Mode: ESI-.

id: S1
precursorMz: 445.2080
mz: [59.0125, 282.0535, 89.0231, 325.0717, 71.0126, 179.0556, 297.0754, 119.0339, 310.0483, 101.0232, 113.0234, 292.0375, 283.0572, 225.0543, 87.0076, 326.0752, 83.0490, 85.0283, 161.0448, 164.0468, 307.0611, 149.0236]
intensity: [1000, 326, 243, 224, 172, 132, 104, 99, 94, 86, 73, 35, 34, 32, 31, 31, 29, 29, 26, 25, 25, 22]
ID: The ion is C21H33O10-. Energy setting: 27.5.

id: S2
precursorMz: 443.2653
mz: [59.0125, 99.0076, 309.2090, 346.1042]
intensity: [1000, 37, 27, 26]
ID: Candidate ion formulas, none certain: C24H35N4O4- (score 0.09, explains 63%). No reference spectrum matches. Energy setting: 27.5.

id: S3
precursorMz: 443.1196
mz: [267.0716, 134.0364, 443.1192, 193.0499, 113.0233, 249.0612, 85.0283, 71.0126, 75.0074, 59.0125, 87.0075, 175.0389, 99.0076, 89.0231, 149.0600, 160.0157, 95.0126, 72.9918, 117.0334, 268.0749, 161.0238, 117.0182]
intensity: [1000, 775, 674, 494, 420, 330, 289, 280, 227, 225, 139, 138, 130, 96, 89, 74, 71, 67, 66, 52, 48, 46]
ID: Candidate ion formulas, none certain: C20H19N4O8- (score 0.15, explains 94%). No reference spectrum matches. Energy setting: 27.5.

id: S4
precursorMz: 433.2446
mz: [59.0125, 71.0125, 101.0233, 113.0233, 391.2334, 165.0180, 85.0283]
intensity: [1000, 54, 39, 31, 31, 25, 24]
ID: Candidate ion formulas, none certain: C22H33N4O5- (score 0.11, explains 82%). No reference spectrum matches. Energy setting: 27.5.

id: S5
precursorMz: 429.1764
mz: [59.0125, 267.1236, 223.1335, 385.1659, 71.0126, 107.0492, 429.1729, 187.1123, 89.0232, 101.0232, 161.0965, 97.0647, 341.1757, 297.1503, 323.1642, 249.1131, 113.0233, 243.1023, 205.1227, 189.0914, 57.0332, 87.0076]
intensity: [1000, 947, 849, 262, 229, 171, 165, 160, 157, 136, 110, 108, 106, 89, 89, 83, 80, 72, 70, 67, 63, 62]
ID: Losses from the precursor: C6H10O5 to 267.1236. No confident formula. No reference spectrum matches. Energy setting: 27.5.

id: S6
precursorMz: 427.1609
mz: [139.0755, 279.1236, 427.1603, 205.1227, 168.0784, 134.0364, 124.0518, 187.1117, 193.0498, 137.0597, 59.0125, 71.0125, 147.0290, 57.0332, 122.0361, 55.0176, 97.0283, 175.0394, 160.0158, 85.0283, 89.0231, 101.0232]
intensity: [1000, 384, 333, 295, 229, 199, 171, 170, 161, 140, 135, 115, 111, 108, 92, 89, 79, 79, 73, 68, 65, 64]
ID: By mass alone: 124.0518 C5H6N3O-, 122.0361 C5H4N3O-. No confident formula. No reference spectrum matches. Energy setting: 27.5.

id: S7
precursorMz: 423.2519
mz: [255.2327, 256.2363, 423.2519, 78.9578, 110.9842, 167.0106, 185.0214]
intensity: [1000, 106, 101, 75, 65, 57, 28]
label: ["C16H31O2-", null, "precursor", null, null, "C4H8O5P-", null]
ID: Tentatively CCCCCCCCCCCCCCCC(=O)OCC(O)COP(=O)(O)OC or a related isomer (C20H41O7P, [M-H]-). Confidence 0.56. Energy setting: 27.5.
Possible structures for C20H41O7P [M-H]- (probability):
0.56 CCCCCCCCCCCCCCCC(=O)OCC(O)COP(=O)(O)OC
0.04 CCCCCCCCCCCCCCCC(=O)OC(CO)COP(=O)(O)OC (in silico)
0.04 (2-methoxy-3-phosphonooxypropyl) hexadecanoate, CCCCCCCCCCCCCCCC(=O)OCC(COP(=O)(O)O)OC
0.36 other

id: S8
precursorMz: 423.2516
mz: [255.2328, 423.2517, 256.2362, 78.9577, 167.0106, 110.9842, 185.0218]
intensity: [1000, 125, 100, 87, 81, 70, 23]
label: ["C16H31O2-", "precursor", null, null, "C4H8O5P-", null, null]
ID: Tentatively CCCCCCCCCCCCCCCC(=O)OCC(O)COP(=O)(O)OC or a related isomer (C20H41O7P, [M-H]-). Class: Glycerophospholipids. Confidence 0.56. Energy setting: 27.5.
Possible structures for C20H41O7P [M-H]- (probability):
0.56 CCCCCCCCCCCCCCCC(=O)OCC(O)COP(=O)(O)OC
0.04 CCCCCCCCCCCCCCCC(=O)OC(CO)COP(=O)(O)OC (in silico)
0.04 (2-methoxy-3-phosphonooxypropyl) hexadecanoate, CCCCCCCCCCCCCCCC(=O)OCC(COP(=O)(O)O)OC
0.36 other

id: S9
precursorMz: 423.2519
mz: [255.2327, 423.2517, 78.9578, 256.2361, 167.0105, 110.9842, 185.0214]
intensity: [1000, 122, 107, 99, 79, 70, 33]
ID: Candidate ion formulas, none certain: C20H40O7P- (score 0.40, explains 50%). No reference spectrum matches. Energy setting: 27.5.

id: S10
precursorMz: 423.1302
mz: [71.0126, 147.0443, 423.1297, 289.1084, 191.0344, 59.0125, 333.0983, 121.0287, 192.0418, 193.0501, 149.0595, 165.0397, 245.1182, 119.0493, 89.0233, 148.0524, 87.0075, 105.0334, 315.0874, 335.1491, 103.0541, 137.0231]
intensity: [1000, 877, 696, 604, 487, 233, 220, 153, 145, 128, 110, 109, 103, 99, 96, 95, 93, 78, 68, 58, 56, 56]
label: [null, "C9H7O2-", "precursor", "C16H17O5-", "C10H7O4-", null, "C17H17O7- loss of C3H6O3", "C7H5O2-", "C10H8O4-•", "C10H9O4-", null, "C5H9O6-", "C15H17O3-", "C8H7O-", null, null, null, null, "C17H15O6-", "C18H23O6- loss of C2O4", null, null]
ID: Ion C20H23O10-, likely [M-H]- of C20H24O10; structure open. Confidence 0.96. Energy setting: 27.5.

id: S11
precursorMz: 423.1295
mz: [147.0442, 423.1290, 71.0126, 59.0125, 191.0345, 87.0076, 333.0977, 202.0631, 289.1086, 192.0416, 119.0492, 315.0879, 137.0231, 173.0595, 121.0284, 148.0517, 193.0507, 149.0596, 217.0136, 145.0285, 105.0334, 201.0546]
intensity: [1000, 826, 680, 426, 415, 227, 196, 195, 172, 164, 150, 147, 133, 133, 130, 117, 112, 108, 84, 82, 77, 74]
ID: Ion C20H23O10-, likely [M-H]- of C20H24O10; structure open. Energy setting: 27.5.

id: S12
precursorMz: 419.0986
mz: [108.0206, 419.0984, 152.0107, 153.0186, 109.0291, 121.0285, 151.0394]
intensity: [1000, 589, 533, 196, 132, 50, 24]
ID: Ion C20H19O10-, likely [M-H]- of C20H20O10; structure open. Energy setting: 27.5.

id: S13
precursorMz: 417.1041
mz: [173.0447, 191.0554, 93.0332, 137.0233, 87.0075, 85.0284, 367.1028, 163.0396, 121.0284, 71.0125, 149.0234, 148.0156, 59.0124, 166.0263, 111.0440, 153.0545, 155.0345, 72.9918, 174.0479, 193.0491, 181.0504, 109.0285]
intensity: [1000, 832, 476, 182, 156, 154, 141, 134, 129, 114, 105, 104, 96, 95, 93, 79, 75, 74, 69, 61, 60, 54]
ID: Probably not a sample metabolite as such: magnesium adduct ion, MgC16H24NO8Cl-. Confidence 0.55. Energy setting: 27.5.

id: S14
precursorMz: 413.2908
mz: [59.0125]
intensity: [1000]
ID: Ion C23H41O6-, likely [M-H]- of C23H42O6; structure open. Energy setting: 27.5.

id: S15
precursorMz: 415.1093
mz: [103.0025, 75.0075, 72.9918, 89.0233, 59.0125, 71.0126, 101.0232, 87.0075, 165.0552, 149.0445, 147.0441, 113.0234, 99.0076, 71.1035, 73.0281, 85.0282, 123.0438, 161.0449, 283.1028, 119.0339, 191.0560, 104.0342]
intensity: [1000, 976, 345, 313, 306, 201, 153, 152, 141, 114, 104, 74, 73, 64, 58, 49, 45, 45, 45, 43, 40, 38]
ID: Ion C14H23O14-, likely [M-H]- of C14H24O14; structure open. Energy setting: 27.5.
